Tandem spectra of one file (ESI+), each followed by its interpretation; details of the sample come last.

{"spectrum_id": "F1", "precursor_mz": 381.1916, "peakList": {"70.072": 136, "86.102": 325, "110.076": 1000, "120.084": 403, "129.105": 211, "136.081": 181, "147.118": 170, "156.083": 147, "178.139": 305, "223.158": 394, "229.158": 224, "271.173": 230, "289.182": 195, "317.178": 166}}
Losses from the precursor: CH2O2 + H2O to 317.178. Fragments with one fitting formula: 156.083 C11H10N+. Retention 3.3 min.

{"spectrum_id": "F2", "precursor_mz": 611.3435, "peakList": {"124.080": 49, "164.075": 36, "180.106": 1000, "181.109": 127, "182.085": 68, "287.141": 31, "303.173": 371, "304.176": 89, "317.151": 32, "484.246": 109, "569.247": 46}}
Likely formula C33H46N4O7 ([M+H]+, ion C33H47N4O7+). Retention 4.7 min.

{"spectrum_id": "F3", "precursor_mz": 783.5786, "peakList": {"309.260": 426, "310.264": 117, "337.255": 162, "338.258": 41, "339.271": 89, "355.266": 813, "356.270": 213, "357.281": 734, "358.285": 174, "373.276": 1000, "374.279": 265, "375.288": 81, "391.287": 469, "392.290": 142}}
Ion formula probably C48H79O8+. Retention 5.8 min.
Possible structures for C48H78O8 [M+H]+ (probability): CC(CCC(=O)OC1CCC2(C)C(C1)CC(O)C1C2CC(O)C2(C)C(C(C)CCC(=O)O)CCC12)C1CCC2C3CCC4CC(O)CCC4(C)C3CC(O)C12C: 29% | CC(CCC(=O)O)C1CCC2C3C(O)CC4CC(OC(=O)CCC(C)C5CCC6C7C(O)CC8CC(O)CCC8(C)C7CC(O)C56C)CCC4(C)C3CCC12C: 14% | CC(CCC(=O)OC1CCC2(C)C(C1)CC(O)C1C2CC(O)C2(C)C(C(C)CCC(=O)O)CCC12)C1CCC2C3C(O)CC4CC(O)CCC4(C)C3CCC12C: 4% | not listed: 53%
Peaks: 309.260 = C23H33+ | 337.255 = C24H33O+ | 339.271 = C24H35O+ | 355.266 = C24H35O2+ | 357.281 = C24H37O2+ | 373.276 = C24H37O3+ | 391.287 = C24H39O4+

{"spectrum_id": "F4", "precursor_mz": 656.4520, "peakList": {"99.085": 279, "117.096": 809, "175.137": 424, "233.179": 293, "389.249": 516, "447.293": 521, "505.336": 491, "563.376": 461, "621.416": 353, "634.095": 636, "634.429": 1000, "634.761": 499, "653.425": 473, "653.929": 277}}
Losses from the precursor: H2O + NH3 to 621.416. Retention 9.9 min.

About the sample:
Source: Mus musculus
Mass spectrometer: impact
Method: LC-MS C18 positive ESI, maXis Impact
Treatment: Trypanosoma cruzi infection (CL+Luc)
Health: Chagas disease (infected)
Latitude and longitude as deposited: 32.84 N, 117.26 W
Infection phase: post
Material: feces
Extract: 50% methanol
Time: day 49 post-infection
